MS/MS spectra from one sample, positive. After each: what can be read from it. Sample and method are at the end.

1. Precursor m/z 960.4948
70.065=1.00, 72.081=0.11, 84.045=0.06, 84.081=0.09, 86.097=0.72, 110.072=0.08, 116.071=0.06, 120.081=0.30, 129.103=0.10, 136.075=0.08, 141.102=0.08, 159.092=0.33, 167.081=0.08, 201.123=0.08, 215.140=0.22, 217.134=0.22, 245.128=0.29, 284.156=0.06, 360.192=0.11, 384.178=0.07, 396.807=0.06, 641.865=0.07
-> Fragments with one fitting formula: 167.081 C8H11N2O2+, 159.092 C10H11N2+, 141.102 C7H13N2O+, 120.081 C8H10N+, 116.071 C5H10NO2+, 86.097 C5H12N+, 84.081 C5H10N+, 84.045 C4H6NO+, 72.081 C4H10N+, 70.065 C4H8N+. Commonly read as 159.092 (tryptophan immonium), 120.081 (phenylalanine immonium), 86.097 (leucine or isoleucine immonium), though other structures fit. Elutes at 3.8 min.

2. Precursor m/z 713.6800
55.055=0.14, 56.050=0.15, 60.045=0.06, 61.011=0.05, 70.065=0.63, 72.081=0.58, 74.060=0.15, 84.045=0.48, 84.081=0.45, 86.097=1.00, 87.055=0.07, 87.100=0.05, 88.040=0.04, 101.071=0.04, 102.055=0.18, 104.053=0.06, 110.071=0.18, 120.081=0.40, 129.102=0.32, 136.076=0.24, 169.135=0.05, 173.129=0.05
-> Fragments with one fitting formula: 136.076 C8H10NO+, 120.081 C8H10N+, 110.071 C5H8N3+, 102.055 C4H8NO2+, 87.055 C3H7N2O+, 86.097 C5H12N+, 84.081 C5H10N+, 84.045 C4H6NO+, 74.060 C3H8NO+, 72.081 C4H10N+, 70.065 C4H8N+, 60.045 C2H6NO+, 56.050 C3H6N+, 55.055 C4H7+. Commonly read as 136.076 (tyrosine immonium), 120.081 (phenylalanine immonium), 110.071 (histidine immonium), though other structures fit. Elutes at 4.8 min.

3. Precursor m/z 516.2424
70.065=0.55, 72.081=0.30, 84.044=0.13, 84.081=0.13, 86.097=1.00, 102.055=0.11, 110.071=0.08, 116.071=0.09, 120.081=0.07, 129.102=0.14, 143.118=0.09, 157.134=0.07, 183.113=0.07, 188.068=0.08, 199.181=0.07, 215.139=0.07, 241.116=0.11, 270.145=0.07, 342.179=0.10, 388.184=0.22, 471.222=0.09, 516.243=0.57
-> Formula candidates: C23H35N5NaO7+ (score 0.20, explains 100%). Fragments with one fitting formula: 157.134 C8H17N2O+, 143.118 C7H15N2O+, 120.081 C8H10N+, 116.071 C5H10NO2+, 110.071 C5H8N3+, 102.055 C4H8NO2+, 86.097 C5H12N+, 84.081 C5H10N+, 84.044 C4H6NO+, 72.081 C4H10N+, 70.065 C4H8N+. Commonly read as 86.097 (leucine or isoleucine immonium), 70.065 (proline immonium), though other structures fit. Elutes at 2.6 min.

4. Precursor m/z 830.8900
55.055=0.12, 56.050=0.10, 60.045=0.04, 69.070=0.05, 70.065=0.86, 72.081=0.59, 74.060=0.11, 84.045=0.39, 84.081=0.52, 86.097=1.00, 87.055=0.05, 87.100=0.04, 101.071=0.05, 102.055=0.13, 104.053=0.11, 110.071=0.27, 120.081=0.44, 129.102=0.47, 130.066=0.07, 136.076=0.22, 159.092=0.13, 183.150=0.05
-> Fragments with one fitting formula: 159.092 C10H11N2+, 136.076 C8H10NO+, 130.066 C9H8N+, 120.081 C8H10N+, 110.071 C5H8N3+, 102.055 C4H8NO2+, 101.071 C4H9N2O+, 87.055 C3H7N2O+, 86.097 C5H12N+, 84.081 C5H10N+, 84.045 C4H6NO+, 74.060 C3H8NO+, 72.081 C4H10N+, 70.065 C4H8N+, 56.050 C3H6N+, 55.055 C4H7+. Commonly read as 136.076 (tyrosine immonium), 120.081 (phenylalanine immonium), 110.071 (histidine immonium), though other structures fit. Elutes at 4.9 min.

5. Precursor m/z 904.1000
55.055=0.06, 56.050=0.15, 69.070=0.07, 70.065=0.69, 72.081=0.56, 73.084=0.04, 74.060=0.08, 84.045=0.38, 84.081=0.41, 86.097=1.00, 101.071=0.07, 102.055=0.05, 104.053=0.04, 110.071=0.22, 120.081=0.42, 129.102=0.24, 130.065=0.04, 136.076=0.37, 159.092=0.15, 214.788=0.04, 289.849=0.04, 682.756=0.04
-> Fragments with one fitting formula: 159.092 C10H11N2+, 136.076 C8H10NO+, 120.081 C8H10N+, 110.071 C5H8N3+, 102.055 C4H8NO2+, 101.071 C4H9N2O+, 86.097 C5H12N+, 84.081 C5H10N+, 84.045 C4H6NO+, 74.060 C3H8NO+, 72.081 C4H10N+, 70.065 C4H8N+, 69.070 C5H9+, 56.050 C3H6N+, 55.055 C4H7+. Commonly read as 159.092 (tryptophan immonium), 136.076 (tyrosine immonium), 120.081 (phenylalanine immonium), though other structures fit. Elutes at 4.9 min.

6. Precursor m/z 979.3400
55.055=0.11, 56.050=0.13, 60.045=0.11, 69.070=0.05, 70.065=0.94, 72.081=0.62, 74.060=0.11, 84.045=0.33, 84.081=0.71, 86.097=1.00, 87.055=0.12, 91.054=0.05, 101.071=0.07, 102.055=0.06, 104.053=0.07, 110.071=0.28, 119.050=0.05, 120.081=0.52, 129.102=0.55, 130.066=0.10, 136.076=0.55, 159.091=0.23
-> Fragments with one fitting formula: 136.076 C8H10NO+, 130.066 C9H8N+, 120.081 C8H10N+, 110.071 C5H8N3+, 102.055 C4H8NO2+, 101.071 C4H9N2O+, 87.055 C3H7N2O+, 86.097 C5H12N+, 84.081 C5H10N+, 84.045 C4H6NO+, 74.060 C3H8NO+, 72.081 C4H10N+, 70.065 C4H8N+, 60.045 C2H6NO+, 56.050 C3H6N+, 55.055 C4H7+. Commonly read as 136.076 (tyrosine immonium), 120.081 (phenylalanine immonium), 110.071 (histidine immonium), though other structures fit. Elutes at 4.7 min.

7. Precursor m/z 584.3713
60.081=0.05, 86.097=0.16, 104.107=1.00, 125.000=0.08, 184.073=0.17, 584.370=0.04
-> Tentative composition C31H55NO7P+. Confidence 0.78. Elutes at 6.0 min.
Annotated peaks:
- m/z 584.370 precursor
- m/z 184.073 C5H15NO4P+
- m/z 125.000 C2H6O4P+
- m/z 104.107 C5H14NO+
- m/z 86.097 C5H12N+
- m/z 60.081 C3H10N+

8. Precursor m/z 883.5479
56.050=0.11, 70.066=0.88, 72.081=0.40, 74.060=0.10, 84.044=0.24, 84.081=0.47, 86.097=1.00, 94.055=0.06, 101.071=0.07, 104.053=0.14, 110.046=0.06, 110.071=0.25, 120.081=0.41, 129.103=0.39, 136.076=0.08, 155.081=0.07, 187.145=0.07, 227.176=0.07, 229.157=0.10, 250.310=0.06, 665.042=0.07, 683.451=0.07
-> Fragments with one fitting formula: 136.076 C8H10NO+, 120.081 C8H10N+, 110.071 C5H8N3+, 101.071 C4H9N2O+, 86.097 C5H12N+, 84.081 C5H10N+, 84.044 C4H6NO+, 74.060 C3H8NO+, 72.081 C4H10N+, 70.066 C4H8N+, 56.050 C3H6N+. Commonly read as 120.081 (phenylalanine immonium), 110.071 (histidine immonium), 86.097 (leucine or isoleucine immonium), though other structures fit. Elutes at 3.9 min.

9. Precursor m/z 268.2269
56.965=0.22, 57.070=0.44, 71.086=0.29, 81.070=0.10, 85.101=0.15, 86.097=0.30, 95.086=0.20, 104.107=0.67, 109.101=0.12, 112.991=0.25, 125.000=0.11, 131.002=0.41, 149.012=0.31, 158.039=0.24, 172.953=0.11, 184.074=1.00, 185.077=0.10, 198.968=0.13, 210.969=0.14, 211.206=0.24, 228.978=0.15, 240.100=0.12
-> Fragments with one fitting formula: 109.101 C8H13+, 104.107 C5H14NO+, 95.086 C7H11+, 86.097 C5H12N+, 85.101 C6H13+, 81.070 C6H9+, 71.086 C5H11+, 57.070 C4H9+. Commonly read as 104.107 (choline), though other structures fit. Elutes at 6.2 min.

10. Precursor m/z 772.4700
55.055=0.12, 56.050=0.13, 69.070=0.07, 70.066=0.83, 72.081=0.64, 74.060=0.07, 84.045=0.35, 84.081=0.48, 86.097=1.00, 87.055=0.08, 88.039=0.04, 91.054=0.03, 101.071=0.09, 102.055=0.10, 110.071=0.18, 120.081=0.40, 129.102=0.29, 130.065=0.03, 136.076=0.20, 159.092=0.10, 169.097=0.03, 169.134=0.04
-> Fragments with one fitting formula: 159.092 C10H11N2+, 136.076 C8H10NO+, 120.081 C8H10N+, 110.071 C5H8N3+, 102.055 C4H8NO2+, 101.071 C4H9N2O+, 87.055 C3H7N2O+, 86.097 C5H12N+, 84.081 C5H10N+, 84.045 C4H6NO+, 74.060 C3H8NO+, 72.081 C4H10N+, 70.066 C4H8N+, 69.070 C5H9+, 56.050 C3H6N+, 55.055 C4H7+. Commonly read as 136.076 (tyrosine immonium), 120.081 (phenylalanine immonium), 110.071 (histidine immonium), though other structures fit. Elutes at 4.7 min.

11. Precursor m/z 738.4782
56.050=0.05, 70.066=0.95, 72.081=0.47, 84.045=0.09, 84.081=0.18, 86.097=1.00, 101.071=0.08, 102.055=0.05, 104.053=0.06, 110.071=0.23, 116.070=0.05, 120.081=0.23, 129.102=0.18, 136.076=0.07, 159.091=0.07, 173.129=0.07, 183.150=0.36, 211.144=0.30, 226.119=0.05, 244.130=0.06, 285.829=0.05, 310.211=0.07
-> Likely formula C36H63N7O9 ([M+H]+, ion C36H64N7O9+). Confidence 0.84. Elutes at 3.8 min.
Annotated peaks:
- m/z 226.119 C10H16N3O3+
- m/z 211.144 C11H19N2O2+
- m/z 183.150 C10H19N2O+
- m/z 173.129 C8H17N2O2+
- m/z 159.091 C10H11N2+
- m/z 136.076 C8H10NO+
- m/z 120.081 C8H10N+
- m/z 116.070 C5H10NO2+
- m/z 110.071 C5H8N3+
- m/z 102.055 C4H8NO2+
- m/z 101.071 C4H9N2O+
- m/z 86.097 C5H12N+
- m/z 84.081 C5H10N+
- m/z 84.045 C4H6NO+
- m/z 72.081 C4H10N+
- m/z 70.066 C4H8N+
- m/z 56.050 C3H6N+

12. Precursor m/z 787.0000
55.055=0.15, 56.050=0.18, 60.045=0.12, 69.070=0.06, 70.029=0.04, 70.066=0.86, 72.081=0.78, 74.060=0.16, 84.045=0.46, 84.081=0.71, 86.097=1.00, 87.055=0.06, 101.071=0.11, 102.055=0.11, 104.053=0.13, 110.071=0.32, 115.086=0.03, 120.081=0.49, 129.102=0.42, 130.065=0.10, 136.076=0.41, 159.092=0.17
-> Fragments with one fitting formula: 159.092 C10H11N2+, 136.076 C8H10NO+, 130.065 C9H8N+, 120.081 C8H10N+, 110.071 C5H8N3+, 102.055 C4H8NO2+, 101.071 C4H9N2O+, 87.055 C3H7N2O+, 86.097 C5H12N+, 84.081 C5H10N+, 84.045 C4H6NO+, 74.060 C3H8NO+, 72.081 C4H10N+, 70.066 C4H8N+, 69.070 C5H9+, 60.045 C2H6NO+, 56.050 C3H6N+, 55.055 C4H7+. Commonly read as 159.092 (tryptophan immonium), 136.076 (tyrosine immonium), 120.081 (phenylalanine immonium), though other structures fit. Elutes at 4.7 min.

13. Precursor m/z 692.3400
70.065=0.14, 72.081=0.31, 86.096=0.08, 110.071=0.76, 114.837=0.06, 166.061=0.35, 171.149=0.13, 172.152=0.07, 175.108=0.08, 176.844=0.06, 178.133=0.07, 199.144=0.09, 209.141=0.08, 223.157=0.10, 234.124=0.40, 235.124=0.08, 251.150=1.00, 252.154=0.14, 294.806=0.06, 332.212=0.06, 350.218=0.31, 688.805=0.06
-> Fragments with one fitting formula: 171.149 C9H19N2O+, 110.071 C5H8N3+, 86.096 C5H12N+, 72.081 C4H10N+, 70.065 C4H8N+. Commonly read as 110.071 (histidine immonium), though other structures fit. Elutes at 1.7 min.

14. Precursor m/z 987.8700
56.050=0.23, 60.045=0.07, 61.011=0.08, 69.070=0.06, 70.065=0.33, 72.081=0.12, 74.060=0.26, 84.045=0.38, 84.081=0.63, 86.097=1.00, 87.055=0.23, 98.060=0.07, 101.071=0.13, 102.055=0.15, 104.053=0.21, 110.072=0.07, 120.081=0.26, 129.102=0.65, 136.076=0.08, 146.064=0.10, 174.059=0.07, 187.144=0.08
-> Fragments with one fitting formula: 136.076 C8H10NO+, 120.081 C8H10N+, 110.072 C5H8N3+, 102.055 C4H8NO2+, 101.071 C4H9N2O+, 98.060 C5H8NO+, 87.055 C3H7N2O+, 86.097 C5H12N+, 84.081 C5H10N+, 84.045 C4H6NO+, 74.060 C3H8NO+, 72.081 C4H10N+, 70.065 C4H8N+, 69.070 C5H9+, 60.045 C2H6NO+, 56.050 C3H6N+. Commonly read as 120.081 (phenylalanine immonium), 86.097 (leucine or isoleucine immonium), 84.081 (lysine or pipecolate immonium), though other structures fit. Elutes at 4.1 min.

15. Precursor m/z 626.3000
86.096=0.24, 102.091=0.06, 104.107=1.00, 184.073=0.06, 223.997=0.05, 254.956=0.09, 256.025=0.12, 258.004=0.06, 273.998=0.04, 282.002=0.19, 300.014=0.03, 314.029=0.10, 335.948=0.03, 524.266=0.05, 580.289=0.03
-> Formula candidates: C27H48NO15+ (score 0.20, explains 79%). Fragments with one fitting formula: 104.107 C5H14NO+, 102.091 C5H12NO+, 86.096 C5H12N+. Commonly read as 104.107 (choline), though other structures fit. Elutes at 7.0 min.

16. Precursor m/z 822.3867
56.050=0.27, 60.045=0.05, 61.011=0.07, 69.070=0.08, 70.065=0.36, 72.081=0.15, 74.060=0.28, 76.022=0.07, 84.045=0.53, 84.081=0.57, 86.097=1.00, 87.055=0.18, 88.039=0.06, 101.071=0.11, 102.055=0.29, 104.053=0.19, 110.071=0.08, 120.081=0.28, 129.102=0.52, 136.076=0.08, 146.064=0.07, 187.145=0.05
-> Fragments with one fitting formula: 136.076 C8H10NO+, 120.081 C8H10N+, 110.071 C5H8N3+, 102.055 C4H8NO2+, 101.071 C4H9N2O+, 88.039 C3H6NO2+, 87.055 C3H7N2O+, 86.097 C5H12N+, 84.081 C5H10N+, 84.045 C4H6NO+, 74.060 C3H8NO+, 72.081 C4H10N+, 70.065 C4H8N+, 69.070 C5H9+, 60.045 C2H6NO+, 56.050 C3H6N+. Commonly read as 120.081 (phenylalanine immonium), 86.097 (leucine or isoleucine immonium), 84.081 (lysine or pipecolate immonium), though other structures fit. Elutes at 4.1 min.

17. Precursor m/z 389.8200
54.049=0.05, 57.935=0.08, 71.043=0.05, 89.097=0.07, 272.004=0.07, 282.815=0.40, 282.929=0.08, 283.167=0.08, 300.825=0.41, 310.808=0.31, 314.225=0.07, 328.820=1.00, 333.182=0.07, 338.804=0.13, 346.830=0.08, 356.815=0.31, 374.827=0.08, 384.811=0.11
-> Likely inorganic or metal-containing ion. Confidence 0.80. Elutes at 11.9 min.

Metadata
Species: Mus musculus
Acquired on: Q Exactive
Preparation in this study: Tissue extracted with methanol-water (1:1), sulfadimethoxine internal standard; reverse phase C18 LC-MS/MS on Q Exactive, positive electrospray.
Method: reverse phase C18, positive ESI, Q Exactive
Extract: methanol-water (1:1)
Material: pancreas
Dataset: ABX 3D Mouse Plates 1-16
Accession: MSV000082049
